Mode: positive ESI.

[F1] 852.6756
184.073:4 227.200:97[C14H27O2+] 255.231:24[C16H31O2+] 283.262:100[C18H35O2+] 311.293:2 368.351:5[C23H46NO2+] 369.354:4 652.533:2
Which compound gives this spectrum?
Ion formula probably C46H94NO12+. Elutes at 50.3 min.
Possible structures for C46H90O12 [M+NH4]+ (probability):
CCCCCCCCCCCCCCCC(=O)OCCOCCOCCOCCOCCOCCOCCOCCOCCOC(=O)CCCCCCCCCCC: 0.45
other: 0.55

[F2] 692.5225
184.016:100[C7H7NO3P+] 227.191:25 255.225:30 283.276:2 674.668:3 675.618:3
What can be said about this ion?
C37H75NO8P+; most likely C37H74NO8P as [M+H]+. No structure assigned. Class: Glycerophospholipids. A better scan would help confirm this. Elutes at 48.8 min.

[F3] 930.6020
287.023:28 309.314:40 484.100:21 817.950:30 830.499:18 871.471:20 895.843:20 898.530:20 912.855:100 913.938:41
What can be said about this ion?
Ion formula probably C49H89NO13P+. This ion alone may not settle the call. Some main peaks are unassigned, so the spectrum may be mixed. Elutes at 50.6 min.

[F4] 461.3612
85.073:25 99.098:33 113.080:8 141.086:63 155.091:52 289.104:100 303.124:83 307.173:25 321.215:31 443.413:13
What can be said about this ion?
The ion is C29H49O4+. A better scan would help confirm this. Some main peaks are unassigned, so the spectrum may be mixed. Elutes at 48.9 min.

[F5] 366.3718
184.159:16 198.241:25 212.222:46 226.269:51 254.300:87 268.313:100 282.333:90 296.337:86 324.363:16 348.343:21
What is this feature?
Ion formula probably C24H48NO+. Some main peaks are unassigned, so the spectrum may be mixed. Elutes at 49.7 min.

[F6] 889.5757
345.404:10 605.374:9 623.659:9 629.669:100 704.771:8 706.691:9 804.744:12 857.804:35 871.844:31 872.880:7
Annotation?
Ion formula probably C47H86O13P+. A better scan would help confirm this. Some main peaks are unassigned, so the spectrum may be mixed. Elutes at 51.5 min.

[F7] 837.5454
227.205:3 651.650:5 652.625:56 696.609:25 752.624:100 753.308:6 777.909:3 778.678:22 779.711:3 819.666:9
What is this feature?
Ion formula probably C43H82O13P+. This ion alone may not settle the call. Some main peaks are unassigned, so the spectrum may be mixed. Elutes at 48.9 min.

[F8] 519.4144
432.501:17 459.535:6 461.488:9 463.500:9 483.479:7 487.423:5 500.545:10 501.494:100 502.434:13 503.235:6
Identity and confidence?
Ion formula probably C31H55N2O4+. A better scan would help confirm this. Some main peaks are unassigned, so the spectrum may be mixed. Elutes at 49.1 min.

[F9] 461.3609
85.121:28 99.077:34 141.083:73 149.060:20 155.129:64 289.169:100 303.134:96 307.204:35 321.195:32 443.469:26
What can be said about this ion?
Ion formula probably C29H49O4+. A better scan would help confirm this. Some main peaks are unassigned, so the spectrum may be mixed. Elutes at 50.0 min.

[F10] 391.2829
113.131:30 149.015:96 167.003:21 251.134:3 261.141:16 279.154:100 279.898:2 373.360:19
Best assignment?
The ion is C24H39O4+. A better scan would help confirm this. Some main peaks are unassigned, so the spectrum may be mixed. Elutes at 51.5 min.

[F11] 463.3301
239.090:3 251.123:2 350.276:51 351.266:100[C25H35O+ (loss of C5H8N2O)] 352.251:3 363.293:7 364.316:3 445.487:13 446.267:6
Annotation?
Tentatively 1,4-bis(octylamino)anthracene-9,10-dione, CCCCCCCCNc1ccc(NCCCCCCCC)c2c1C(=O)c1ccccc1C2=O or a related isomer (C30H42N2O2, [M+H]+). Class: Anthracenes. A better scan would help confirm this. Elutes at 50.7 min.
Possible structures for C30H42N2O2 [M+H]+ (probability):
1,4-bis(octylamino)anthracene-9,10-dione, CCCCCCCCNc1ccc(NCCCCCCCC)c2c1C(=O)c1ccccc1C2=O: 0.23
1,4-bis(2-ethylhexylamino)anthracene-9,10-dione, CCCCC(CC)CNc1ccc(NCC(CC)CCCC)c2c1C(=O)c1ccccc1C2=O: 0.23
other: 0.54

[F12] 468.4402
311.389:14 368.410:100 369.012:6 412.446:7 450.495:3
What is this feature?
The ion is C29H58NO3+. A better scan would help confirm this. Elutes at 51.0 min.

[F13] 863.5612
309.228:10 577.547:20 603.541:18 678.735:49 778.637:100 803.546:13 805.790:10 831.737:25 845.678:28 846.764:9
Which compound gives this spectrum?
Ion formula probably C45H84O13P+. Some main peaks are unassigned, so the spectrum may be mixed. Elutes at 49.7 min.

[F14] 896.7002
227.200:97[C14H27O2+] 255.231:71[C16H31O2+] 283.263:100[C18H35O2+]
Identity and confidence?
Tentatively CCCCCCCCCCCCCCCC(=O)OCCOCCOCCOCCOCCOCCOCCOCCOCCOCCOC(=O)CCCCCCCCCCC or a related isomer (C48H94O13, [M+NH4]+). Class: Glycerolipids. Elutes at 49.2 min.
Possible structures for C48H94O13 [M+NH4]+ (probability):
CCCCCCCCCCCCCCCC(=O)OCCOCCOCCOCCOCCOCCOCCOCCOCCOCCOC(=O)CCCCCCCCCCC: 0.47
other: 0.53

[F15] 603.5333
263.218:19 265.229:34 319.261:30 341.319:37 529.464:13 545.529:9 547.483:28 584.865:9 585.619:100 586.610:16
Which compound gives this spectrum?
Ion formula probably C39H71O4+. Elutes at 51.6 min.

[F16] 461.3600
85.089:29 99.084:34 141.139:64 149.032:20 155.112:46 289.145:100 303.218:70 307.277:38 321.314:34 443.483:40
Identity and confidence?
The ion is C29H49O4+. A better scan would help confirm this. Some main peaks are unassigned, so the spectrum may be mixed. Elutes at 51.2 min.

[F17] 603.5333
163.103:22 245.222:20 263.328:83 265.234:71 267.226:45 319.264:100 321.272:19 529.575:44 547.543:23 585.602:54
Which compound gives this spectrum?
Ion formula probably C39H71O4+. Elutes at 50.4 min.

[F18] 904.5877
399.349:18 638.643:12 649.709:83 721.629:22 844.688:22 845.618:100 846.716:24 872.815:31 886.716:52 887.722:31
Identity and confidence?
Ion formula probably C47H87NO13P+. Some main peaks are unassigned, so the spectrum may be mixed. Elutes at 51.0 min.

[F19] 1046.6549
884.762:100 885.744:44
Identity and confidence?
Ion formula probably C52H97NNaO18+. A better scan would help confirm this. Elutes at 48.9 min.

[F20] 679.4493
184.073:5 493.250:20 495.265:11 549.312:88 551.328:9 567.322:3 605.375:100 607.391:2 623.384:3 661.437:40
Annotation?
Precursor loses H2O to 661.437. Ranked ion formulas (unconfirmed): C49H59O2+ (score 0.47, explains 95%). Elutes at 50.1 min.

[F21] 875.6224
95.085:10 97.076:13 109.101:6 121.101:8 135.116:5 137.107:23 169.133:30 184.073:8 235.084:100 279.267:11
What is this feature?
Small ions: 137.107 C8H13N2+, 135.116 C10H15+, 121.101 C9H13+, 109.101 C8H13+, 97.076 C5H9N2+, 95.085 C7H11+. Elutes at 51.4 min.

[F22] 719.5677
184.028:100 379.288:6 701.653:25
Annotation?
Ranked ion formulas (unconfirmed): C39H80N2O7P+ (score 0.09, explains 59%). Elutes at 48.5 min.

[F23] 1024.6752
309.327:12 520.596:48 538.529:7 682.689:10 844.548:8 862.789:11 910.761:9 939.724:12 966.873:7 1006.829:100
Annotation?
Ion formula probably C52H98NO18+. This ion alone may not settle the call. Some main peaks are unassigned, so the spectrum may be mixed. Elutes at 48.9 min.

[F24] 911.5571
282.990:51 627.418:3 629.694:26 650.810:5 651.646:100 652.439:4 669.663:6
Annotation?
Ion formula probably C49H84O13P+. A better scan would help confirm this. Elutes at 51.5 min.

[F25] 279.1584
149.023:100[C8H5O3+ (loss of C8H18O)]
Best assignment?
Tentatively Dibutyl phthalate, CCCCOC(=O)c1ccccc1C(=O)OCCCC or a related isomer (C16H22O4, [M+H]+). Elutes at 48.8 min.
Possible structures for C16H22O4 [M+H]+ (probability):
Dibutyl phthalate, CCCCOC(=O)c1ccccc1C(=O)OCCCC: 0.52
Diisobutyl phthalate, CC(C)COC(=O)c1ccccc1C(=O)OCC(C)C: 0.07
MEHP, CCCCC(CC)COC(=O)c1ccccc1C(=O)O: 0.05
other: 0.36

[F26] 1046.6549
527.158:1 884.606:12[C46H87NNaO13+ (loss of C6H10O5)] 885.608:3 1046.657:100[precursor]
Which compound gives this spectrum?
Tentatively iGb3Cer d18:1/16:0, CCCCCCCCCCCCCC=CC(O)C(COC1OC(CO)C(OC2OC(CO)C(O)C(OC3OC(CO)C(O)C(O)C3O)C2O)C(O)C1O)NC(=O)CCCCCCCCCCCCCCC or a related isomer (C52H97NO18, [M+Na]+). Elutes at 48.9 min.
Possible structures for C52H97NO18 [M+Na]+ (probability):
CCCCCCCCCCCCCC=CC(O)C(COC1OC(CO)C(OC2OC(CO)C(OC3OC(CO)C(O)C(O)C3O)C(O)C2O)C(O)C1O)NC(=O)CCCCCCCCCCCCCCC: 0.11
iGb3Cer d18:1/16:0, CCCCCCCCCCCCCC=CC(O)C(COC1OC(CO)C(OC2OC(CO)C(O)C(OC3OC(CO)C(O)C(O)C3O)C2O)C(O)C1O)NC(=O)CCCCCCCCCCCCCCC: 0.07
other: 0.82

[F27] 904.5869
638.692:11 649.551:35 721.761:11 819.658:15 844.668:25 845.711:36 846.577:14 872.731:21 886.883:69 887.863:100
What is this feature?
Ion formula probably C47H87NO13P+. Some main peaks are unassigned, so the spectrum may be mixed. Elutes at 49.9 min.

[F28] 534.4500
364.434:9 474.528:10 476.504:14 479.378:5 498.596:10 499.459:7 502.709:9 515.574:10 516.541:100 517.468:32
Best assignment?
Ion formula probably C33H60NO4+. A better scan would help confirm this. Elutes at 48.4 min.

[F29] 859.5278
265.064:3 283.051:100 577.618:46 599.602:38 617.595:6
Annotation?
Ion formula probably C43H81NaO13P+. A better scan would help confirm this. Elutes at 48.7 min.

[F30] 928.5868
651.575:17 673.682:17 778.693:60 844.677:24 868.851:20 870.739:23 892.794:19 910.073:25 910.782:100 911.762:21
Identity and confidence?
Ion formula probably C49H87NO13P+. Some main peaks are unassigned, so the spectrum may be mixed. Elutes at 49.5 min.

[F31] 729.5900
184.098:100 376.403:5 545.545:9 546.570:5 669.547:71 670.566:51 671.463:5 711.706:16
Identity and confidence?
Ion formula probably C41H82N2O6P+. A better scan would help confirm this. Elutes at 51.4 min.

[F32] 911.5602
283.094:3 311.219:4 341.346:12 367.264:13 650.596:6 651.604:100[C45H79O2+] 669.647:3 780.699:13 853.744:4 893.844:7
Which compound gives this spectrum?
C49H84O13P+; most likely C49H83O13P as [M+H]+. No structure assigned. Class: Glycerophospholipids. A better scan would help confirm this. Elutes at 49.8 min.

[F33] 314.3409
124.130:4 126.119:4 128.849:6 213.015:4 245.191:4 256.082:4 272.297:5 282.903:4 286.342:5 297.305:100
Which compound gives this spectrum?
Ion formula probably C20H44NO+. A better scan would help confirm this. Elutes at 49.2 min.

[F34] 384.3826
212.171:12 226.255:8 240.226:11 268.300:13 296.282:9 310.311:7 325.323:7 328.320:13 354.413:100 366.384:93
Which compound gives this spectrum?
Ion formula probably C24H50NO2+. Elutes at 49.6 min.

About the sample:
Organism: Homo sapiens
Mass spectrometer: LTQ Orbitrap Velos
Preparation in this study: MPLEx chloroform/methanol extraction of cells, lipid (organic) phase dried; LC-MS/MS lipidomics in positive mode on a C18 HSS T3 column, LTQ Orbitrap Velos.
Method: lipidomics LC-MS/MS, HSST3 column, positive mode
Treatment: mock infection (control)
Material: primary lung fibroblasts
Time: 0 h
Project: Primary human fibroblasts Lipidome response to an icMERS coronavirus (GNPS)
